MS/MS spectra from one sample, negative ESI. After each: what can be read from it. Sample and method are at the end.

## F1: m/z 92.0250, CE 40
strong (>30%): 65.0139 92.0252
Likely formula C4H3N3 ([M-H]-, ion C4H2N3-). Likely class: Organonitrogen compounds. This scan alone may not settle the call. The spectrum may be mixed. Eluted at 12.8 min.
Annotated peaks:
- 65.0139: C3HN2- (HCN lost)
- 92.0252: precursor
Ranked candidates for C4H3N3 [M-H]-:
- 2-(aminomethylidene)propanedinitrile, N#CC(C#N)=CN (0.43)
- 2-aminobut-2-enedinitrile, N#CC=C(N)C#N (0.04)
- 1H-pyrazole-4-carbonitrile, N#Cc1cn[nH]c1 (0.03)
- none of these (0.50)

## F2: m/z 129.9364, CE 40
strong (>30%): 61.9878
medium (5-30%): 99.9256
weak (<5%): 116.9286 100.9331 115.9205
Likely inorganic or metal-containing ion. The spectrum may be mixed. Eluted at 12.4 min.

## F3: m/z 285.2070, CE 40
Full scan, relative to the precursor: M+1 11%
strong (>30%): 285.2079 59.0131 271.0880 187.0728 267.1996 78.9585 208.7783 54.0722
Composition C16H29O4-; not identified further. Much of the strong signal is not assigned to this ion. Eluted at 11.7 min.

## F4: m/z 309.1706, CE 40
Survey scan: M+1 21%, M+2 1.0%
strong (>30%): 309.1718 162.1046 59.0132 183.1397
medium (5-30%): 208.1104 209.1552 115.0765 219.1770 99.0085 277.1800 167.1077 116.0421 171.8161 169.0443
Ion formula probably C17H25O5-. Eluted at 12.4 min.
Annotated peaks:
- 59.0132: C2H3O2-
- 99.0085: C4H3O3-
- 115.0765: C6H11O2- (C11H14O3 lost)
- 162.1046: C11H14O-•
- 167.1077: C10H15O2- (C7H10O3 lost)
- 183.1397: C11H19O2- (C6H6O3 lost)
- 208.1104: C12H16O3-•
- 209.1552: C13H21O2- (C4H4O3 lost)
- 309.1718: precursor

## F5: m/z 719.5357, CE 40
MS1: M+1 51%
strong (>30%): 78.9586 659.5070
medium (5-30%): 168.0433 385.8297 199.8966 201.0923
Probably SM 32:1;O2, C37H75N2O6P, as [M+HCOO]-. Eluted at 13.2 min.
Annotated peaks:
- 78.9586: O3P-
- 168.0433: C4H11NO4P-
- 201.0923: C13H13O2-

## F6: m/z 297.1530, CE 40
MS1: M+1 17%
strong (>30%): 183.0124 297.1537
Likely formula C16H26O3S ([M-H]-, ion C16H25O3S-). Eluted at 13.1 min.
Annotated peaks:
- 183.0124: C8H7O3S- (C8H18 lost)
- 297.1537: precursor
Ranked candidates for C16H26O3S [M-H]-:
- 4-decan-3-ylbenzenesulfonic acid, CCCCCCCC(CC)c1ccc(S(=O)(=O)O)cc1 (0.28)
- C10-LAS, CCCCCCC(CCC)c1ccc(S(=O)(=O)O)cc1 (0.12)
- 4-decan-5-ylbenzenesulfonic acid, CCCCCC(CCCC)c1ccc(S(=O)(=O)O)cc1 (0.06)
- 4-(7-methylnonan-3-yl)benzenesulfonic acid, CCC(C)CCCC(CC)c1ccc(S(=O)(=O)O)cc1 (0.04)
- none of these (0.50)

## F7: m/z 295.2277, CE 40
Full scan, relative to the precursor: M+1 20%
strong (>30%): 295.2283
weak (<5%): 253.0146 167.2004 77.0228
Ion formula probably C18H31O3-. Eluted at 13.2 min.

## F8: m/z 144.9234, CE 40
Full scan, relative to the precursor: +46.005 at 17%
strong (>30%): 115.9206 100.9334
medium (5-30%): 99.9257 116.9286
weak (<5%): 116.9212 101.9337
Likely inorganic or metal-containing ion. Eluted at 13.1 min.

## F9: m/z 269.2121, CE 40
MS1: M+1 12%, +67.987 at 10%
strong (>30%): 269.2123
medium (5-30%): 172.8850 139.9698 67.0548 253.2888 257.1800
Ion formula probably C16H29O3-. Eluted at 12.7 min.

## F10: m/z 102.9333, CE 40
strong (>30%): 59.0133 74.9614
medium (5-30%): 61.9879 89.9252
Likely inorganic or metal-containing ion. The spectrum may be mixed. Eluted at 11.9 min.

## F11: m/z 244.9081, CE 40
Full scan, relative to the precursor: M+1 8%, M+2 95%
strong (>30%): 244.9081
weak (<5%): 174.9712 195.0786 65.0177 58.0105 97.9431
Ion formula probably C8Cl3N2O-. Eluted at 12.0 min.

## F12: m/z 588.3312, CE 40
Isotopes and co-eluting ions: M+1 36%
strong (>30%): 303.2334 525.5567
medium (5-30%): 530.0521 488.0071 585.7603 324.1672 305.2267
A weak lead: LPC 20:4, C28H50NO7P, [M+HCOO]-. Eluted at 12.3 min.

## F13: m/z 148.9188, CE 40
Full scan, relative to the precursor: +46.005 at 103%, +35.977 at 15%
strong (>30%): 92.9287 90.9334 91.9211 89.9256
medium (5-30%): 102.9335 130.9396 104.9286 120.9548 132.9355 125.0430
Likely inorganic or metal-containing ion. Eluted at 11.9 min.

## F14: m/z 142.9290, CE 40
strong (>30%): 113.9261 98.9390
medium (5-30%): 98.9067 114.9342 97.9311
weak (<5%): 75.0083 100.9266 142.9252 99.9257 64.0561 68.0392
Likely inorganic or metal-containing ion. Eluted at 13.6 min.

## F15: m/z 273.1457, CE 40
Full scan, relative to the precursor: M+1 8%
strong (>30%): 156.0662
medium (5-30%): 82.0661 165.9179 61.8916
Likely formula C12H22N2O5 ([M-H]-, ion C12H21N2O5-). Likely class: Carboxylic acids and derivatives. Eluted at 11.8 min.
Annotated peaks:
- 82.0661: C5H8N- (C7H13NO5 lost)
- 156.0662: C7H10NO3- (C5H11NO2 lost)
Ranked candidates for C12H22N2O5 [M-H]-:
- CC(C)(C)OC(=O)NC(CCCCNC=O)C(=O)O (0.14)
- none of these (0.86)

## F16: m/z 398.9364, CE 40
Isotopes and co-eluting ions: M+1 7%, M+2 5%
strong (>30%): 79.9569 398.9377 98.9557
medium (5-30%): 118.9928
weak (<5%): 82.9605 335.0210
Ion formula probably C10H8ClN2O9S2-. Eluted at 12.7 min.
Annotated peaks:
- 118.9928: C2H3N2O2S-
- 398.9377: precursor

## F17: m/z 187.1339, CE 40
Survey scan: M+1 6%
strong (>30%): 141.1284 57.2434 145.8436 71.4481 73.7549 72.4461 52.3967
Composition C10H19O3-; not identified further. This scan alone may not settle the call. Much of the strong signal is not assigned to this ion. Eluted at 12.2 min.

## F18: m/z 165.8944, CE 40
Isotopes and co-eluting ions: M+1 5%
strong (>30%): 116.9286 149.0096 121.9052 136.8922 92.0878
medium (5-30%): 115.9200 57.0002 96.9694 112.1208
Likely inorganic or metal-containing ion. Eluted at 13.6 min.

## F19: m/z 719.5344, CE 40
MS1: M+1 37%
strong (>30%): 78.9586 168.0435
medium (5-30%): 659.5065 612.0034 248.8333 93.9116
Probably SM 32:1;O2, C37H75N2O6P, as [M+HCOO]-. Eluted at 13.9 min.
Annotated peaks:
- 78.9586: O3P-
- 168.0435: C4H11NO4P-

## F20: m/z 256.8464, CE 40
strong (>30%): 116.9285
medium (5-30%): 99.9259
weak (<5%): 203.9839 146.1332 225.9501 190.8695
Likely inorganic or metal-containing ion. Eluted at 13.6 min.

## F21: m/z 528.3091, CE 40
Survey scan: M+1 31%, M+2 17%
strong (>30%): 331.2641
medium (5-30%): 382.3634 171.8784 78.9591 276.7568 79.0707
A weak lead: LPE 22:4, C27H48NO7P, [M-H]-. Eluted at 13.5 min.
Annotated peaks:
- 78.9591: O3P-
- 331.2641: C22H35O2- (C5H12NO5P lost)

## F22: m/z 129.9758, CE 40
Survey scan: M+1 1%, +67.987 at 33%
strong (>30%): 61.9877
Likely inorganic or metal-containing ion. Eluted at 11.9 min.

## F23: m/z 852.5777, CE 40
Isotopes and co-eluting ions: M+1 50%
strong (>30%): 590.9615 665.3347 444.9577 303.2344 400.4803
Composition C47H83NO10P-; not identified further. This scan alone may not settle the call. Much of the strong signal is not assigned to this ion. Eluted at 13.0 min.

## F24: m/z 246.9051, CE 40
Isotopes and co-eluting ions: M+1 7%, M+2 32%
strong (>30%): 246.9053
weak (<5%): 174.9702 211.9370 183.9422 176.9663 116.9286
Ion formula probably C8Cl3N2O-. What was isolated is the M+2 isotope of that ion. Eluted at 12.1 min.

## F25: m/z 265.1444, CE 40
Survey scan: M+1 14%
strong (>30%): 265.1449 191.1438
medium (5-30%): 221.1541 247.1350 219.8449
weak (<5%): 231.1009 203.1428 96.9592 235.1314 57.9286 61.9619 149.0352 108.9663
Likely formula C15H22O4 ([M-H]-, ion C15H21O4-). This scan alone may not settle the call. Eluted at 12.1 min.
Annotated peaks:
- 191.1438: C13H19O- (C2H2O3 lost)
- 221.1541: C14H21O2- (CO2 lost)
- 247.1350: C15H19O3- (H2O lost)
- 265.1449: precursor

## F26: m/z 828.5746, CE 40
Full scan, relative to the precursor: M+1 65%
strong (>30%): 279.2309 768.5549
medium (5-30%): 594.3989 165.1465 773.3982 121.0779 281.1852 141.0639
Ion formula probably C45H83NO10P-. Eluted at 12.2 min.

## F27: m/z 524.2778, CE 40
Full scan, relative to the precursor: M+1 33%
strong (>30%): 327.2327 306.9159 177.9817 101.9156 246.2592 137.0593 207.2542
A weak lead: LPE 22:6, C27H44NO7P, [M-H]-. Much of the strong signal is not assigned to this ion. Eluted at 12.6 min.

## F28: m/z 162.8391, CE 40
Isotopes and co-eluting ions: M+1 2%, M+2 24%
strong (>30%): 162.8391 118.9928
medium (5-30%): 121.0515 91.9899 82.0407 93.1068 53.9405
No annotation. Eluted at 12.0 min.

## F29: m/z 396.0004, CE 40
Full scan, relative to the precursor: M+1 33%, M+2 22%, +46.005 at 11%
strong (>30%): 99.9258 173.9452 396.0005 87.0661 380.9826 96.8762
Likely inorganic or metal-containing ion. Eluted at 12.8 min.

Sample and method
Sample origin: Canis lupus familiaris
MS platform: Thermo Q Exactive Orbitrap
Study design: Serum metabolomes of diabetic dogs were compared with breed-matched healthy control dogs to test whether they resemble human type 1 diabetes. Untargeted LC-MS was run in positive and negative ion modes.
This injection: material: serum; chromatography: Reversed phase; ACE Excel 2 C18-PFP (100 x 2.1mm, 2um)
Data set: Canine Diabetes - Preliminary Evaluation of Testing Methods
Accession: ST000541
